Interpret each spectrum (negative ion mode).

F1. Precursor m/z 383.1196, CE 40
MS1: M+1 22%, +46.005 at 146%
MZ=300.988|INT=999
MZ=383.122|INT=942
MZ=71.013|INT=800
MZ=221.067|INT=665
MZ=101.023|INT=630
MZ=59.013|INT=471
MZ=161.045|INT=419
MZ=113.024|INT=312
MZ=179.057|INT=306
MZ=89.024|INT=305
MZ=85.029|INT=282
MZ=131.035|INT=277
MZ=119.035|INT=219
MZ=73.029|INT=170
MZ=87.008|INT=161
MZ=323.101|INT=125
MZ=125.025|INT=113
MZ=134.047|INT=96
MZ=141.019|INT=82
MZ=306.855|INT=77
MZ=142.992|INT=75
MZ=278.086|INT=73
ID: Precursor loses C12H20O10 to 59.013. No formula scored well. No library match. RT 1.6 min.

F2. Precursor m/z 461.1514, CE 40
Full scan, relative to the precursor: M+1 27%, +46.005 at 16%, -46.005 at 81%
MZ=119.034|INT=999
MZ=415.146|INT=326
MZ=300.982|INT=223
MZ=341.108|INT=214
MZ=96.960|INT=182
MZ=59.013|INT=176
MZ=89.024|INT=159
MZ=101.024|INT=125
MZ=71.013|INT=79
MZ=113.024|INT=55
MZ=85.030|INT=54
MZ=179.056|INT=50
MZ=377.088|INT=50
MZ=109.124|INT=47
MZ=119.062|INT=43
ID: Ion formula probably C16H29O15-. RT 1.6 min.
Assigned peaks: 59.013 C2H3O2-; 71.013 C3H3O2-; 85.030 C4H5O2-; 89.024 C3H5O3-; 101.024 C4H5O3-; 113.024 C5H5O3-; 119.034 C4H7O4-

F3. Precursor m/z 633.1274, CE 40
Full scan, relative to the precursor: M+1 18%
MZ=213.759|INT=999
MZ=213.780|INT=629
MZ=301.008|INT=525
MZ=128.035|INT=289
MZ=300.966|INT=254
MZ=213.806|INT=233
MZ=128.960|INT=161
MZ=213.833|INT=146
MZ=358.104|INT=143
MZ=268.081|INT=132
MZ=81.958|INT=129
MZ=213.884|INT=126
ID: Reads as inorganic or metal-containing ion. RT 1.6 min.

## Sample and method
Source: Triticum aestivum
Mass spectrometer: Thermo Q Exactive HF-X Orbitrap
Preparation in this study: Grains (100 mg) ground in liquid nitrogen, extracted with 80% methanol, diluted to 53% methanol. Hypersil Gold C18 column, 12-min gradient, Q Exactive HF-X, positive and negative polarity.
Sample: strain: Zhengmai 7698; material: grain; method: negative polarity, C18; extract: 80% methanol; cultivar: ZM7698
Study: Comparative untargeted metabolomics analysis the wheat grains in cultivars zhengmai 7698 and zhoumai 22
